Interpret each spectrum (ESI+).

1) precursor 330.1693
81.0337	14	C5H5O+
105.0701	25	C8H9+
109.0287	25	C6H5O2+
114.0552	100	C5H8NO2+
119.0857	15	C9H11+
133.1013	53	C10H13+
143.0857	16	C11H11+
171.1169	21	C13H15+
189.1277	39	C13H17O+
199.1121	71	C14H15O+
201.1279	17	C14H17O+
217.1230	29	C14H17O2+
222.0767	14	C11H12NO4+
257.1294	20
What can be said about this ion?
C19H24NO4+; most likely C19H23NO4 as [M+H]+. No structure assigned. (p = 0.84). Observed at 786 s.

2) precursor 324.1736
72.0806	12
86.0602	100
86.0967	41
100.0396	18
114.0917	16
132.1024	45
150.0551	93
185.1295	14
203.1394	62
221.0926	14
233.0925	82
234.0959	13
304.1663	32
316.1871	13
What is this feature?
By mass alone: 132.1024 C6H14NO2+, 114.0917 C6H12NO+, 100.0396 C4H6NO2+, 86.0967 C5H12N+, 86.0602 C4H8NO+, 72.0806 C4H10N+. Commonly read as 86.0967 (leucine or isoleucine immonium), though other structures fit. Observed at 770 s.

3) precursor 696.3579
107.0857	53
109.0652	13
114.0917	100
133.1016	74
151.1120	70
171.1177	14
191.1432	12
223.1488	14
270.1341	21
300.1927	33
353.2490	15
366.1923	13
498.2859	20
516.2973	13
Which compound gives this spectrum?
Precursor loses C6H12O6 to 516.2973. Tentative formulas, best first: C35H54NO13+ (score 0.58, explains 90%). Assuming C35H54NO13+: peaks explained: 516.2973 C29H42NO7+, 498.2859 C29H40NO6+, 366.1923 C19H28NO6+, 353.2490 C24H33O2+, 270.1341 C13H20NO5+, 223.1488 C17H19+, 191.1432 C13H19O+, 171.1177 C13H15+, 151.1120 C10H15O+, 133.1016 C10H13+, 109.0652 C7H9O+, 107.0857 C8H11+. Observed at 773 s.

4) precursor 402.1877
86.0601	19	C4H8NO+
86.0967	63	C5H12N+
114.0910	24	C6H12NO+
150.0537	20	C6H7F3N+
194.0113	31
215.1050	39	C12H14F3+
257.1149	37
352.1531	100	C19H21F3NO2+
353.1561	39
358.1257	45	C17H19F3NO4+
370.1642	82	C19H23F3NO3+
384.1786	34	C20H25F3NO3+
387.2374	41
402.1909	39	precursor
What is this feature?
Ion formula probably C20H27F3NO4+. (p = 0.58). Observed at 771 s.
Possible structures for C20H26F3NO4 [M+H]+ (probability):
- COCC1(O)CCC2(CCN(c3ccc(OC(C)C(F)(F)F)cc3)C2=O)CC1 (0.14)
- something else (0.86)

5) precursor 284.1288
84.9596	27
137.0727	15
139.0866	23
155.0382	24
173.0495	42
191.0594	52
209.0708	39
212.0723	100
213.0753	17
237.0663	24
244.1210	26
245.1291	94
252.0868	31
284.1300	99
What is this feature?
By mass alone: 139.0866 C7H11N2O+. Observed at 788 s.

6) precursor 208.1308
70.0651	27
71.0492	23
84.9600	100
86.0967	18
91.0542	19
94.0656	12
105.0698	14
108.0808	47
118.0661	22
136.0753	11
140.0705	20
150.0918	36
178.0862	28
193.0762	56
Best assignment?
Ion formula C10H19NNaO2+; adduct and structure open. This ion alone may not settle the call. Observed at 774 s.

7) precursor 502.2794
84.0444	42	C4H6NO+
95.0490	65	C6H7O+
102.0549	43	C4H8NO2+
185.1321	41	C14H17+
199.1485	82	C15H19+
209.1327	74	C16H17+
210.1379	35
211.1480	57	C16H19+
223.1487	100	C17H19+
225.1631	34
227.1434	42	C16H19O+
241.1595	46	C17H21O+
251.1435	46	C18H19O+
347.2017	34
What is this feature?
Ion formula probably C28H40NO7+. (p = 0.63). Observed at 788 s.

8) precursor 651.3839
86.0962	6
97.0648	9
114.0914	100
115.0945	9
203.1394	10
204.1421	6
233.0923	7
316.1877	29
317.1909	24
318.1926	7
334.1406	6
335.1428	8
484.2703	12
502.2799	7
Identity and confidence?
By mass alone: 114.0914 C6H12NO+, 97.0648 C6H9O+, 86.0962 C5H12N+. Observed at 774 s.

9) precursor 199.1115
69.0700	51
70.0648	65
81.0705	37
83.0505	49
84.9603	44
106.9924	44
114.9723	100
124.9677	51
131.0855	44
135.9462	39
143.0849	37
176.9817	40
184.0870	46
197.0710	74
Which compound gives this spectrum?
By mass alone: 131.0855 C10H11+, 81.0705 C6H9+. Observed at 784 s.

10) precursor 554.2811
86.0968	40	C5H12N+
100.0394	100	C4H6NO2+
183.0767	76	C8H11N2O3+
185.1288	38	C9H17N2O2+
203.1396	53	C9H19N2O3+
213.1234	47	C10H17N2O3+
241.1187	45	C11H17N2O4+
259.1294	36	C11H19N2O5+
296.1609	68	C14H22N3O4+
342.1309	40	C14H20N3O7+
361.2090	54	C15H29N4O6+
413.2040	68	C18H29N4O7+
415.2552	62	C19H35N4O6+
526.2878	54	C24H40N5O8+
What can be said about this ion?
C25H40N5O9+; most likely C25H39N5O9 as [M+H]+. No structure assigned. (p = 0.78). Observed at 797 s.

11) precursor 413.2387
70.0648	27	C4H8N+
84.0441	19	C4H6NO+
86.0965	100	C5H12N+
105.0697	22	C8H9+
114.0553	70	C5H8NO2+
157.0999	19
171.1164	23	C13H15+
187.1121	21	C13H15O+
194.0127	22
199.1105	40	C12H13N3+•
204.0638	28
212.0234	20
217.1231	40	C14H17O2+
232.1334	20	C14H18NO2+
Best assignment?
Ion formula probably C19H33N4O6+. The call may need more than this one scan. (p = 0.58). Observed at 805 s.

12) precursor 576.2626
114.0546	2
309.1696	3
392.1441	18	C16H23N3NaO7+
393.1472	3
393.2257	42
394.2294	9
463.1812	69	C19H28N4NaO8+
464.1839	16
465.1867	3
557.3442	2
560.2833	6
561.2863	2
574.2998	4
576.2656	100	precursor
What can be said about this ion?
C25H39N5NaO9+; most likely C25H39N5O9 as [M+Na]+. No structure assigned. This ion alone may not settle the call. (p = 0.70). Observed at 789 s.

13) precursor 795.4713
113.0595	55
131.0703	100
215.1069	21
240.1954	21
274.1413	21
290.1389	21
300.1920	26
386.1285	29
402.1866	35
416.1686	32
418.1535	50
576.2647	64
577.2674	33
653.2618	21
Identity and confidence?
By mass alone: 131.0703 C6H11O3+. Observed at 807 s.

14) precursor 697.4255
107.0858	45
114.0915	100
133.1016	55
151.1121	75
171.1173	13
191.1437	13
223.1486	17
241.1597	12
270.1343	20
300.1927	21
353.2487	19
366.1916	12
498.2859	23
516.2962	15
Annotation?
By mass alone: 171.1173 C13H15+, 151.1121 C10H15O+, 133.1016 C10H13+, 114.0915 C6H12NO+, 107.0858 C8H11+. Observed at 771 s.

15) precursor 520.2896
84.0447	84	C4H6NO+
97.0646	64	C6H9O+
102.0550	75	C4H8NO2+
107.0857	100	C8H11+
109.0649	43	C7H9O+
133.1018	82	C10H13+
135.1168	58	C10H15+
163.1120	72	C11H15O+
199.1489	45	C15H19+
209.1335	43	C16H17+
223.1481	92	C17H19+
241.1589	78	C17H21O+
259.1694	60	C17H23O2+
484.2698	48	C28H38NO6+
Best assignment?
Ion formula probably C28H42NO8+. (p = 0.78). Observed at 786 s.

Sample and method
Species: Streptomyces
MS platform: maXis
Study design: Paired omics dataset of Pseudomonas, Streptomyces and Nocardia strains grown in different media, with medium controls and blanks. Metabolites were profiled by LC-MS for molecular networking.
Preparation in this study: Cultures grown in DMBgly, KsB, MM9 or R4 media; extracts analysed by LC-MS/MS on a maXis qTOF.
Medium: R4
Strain: DH12
Project: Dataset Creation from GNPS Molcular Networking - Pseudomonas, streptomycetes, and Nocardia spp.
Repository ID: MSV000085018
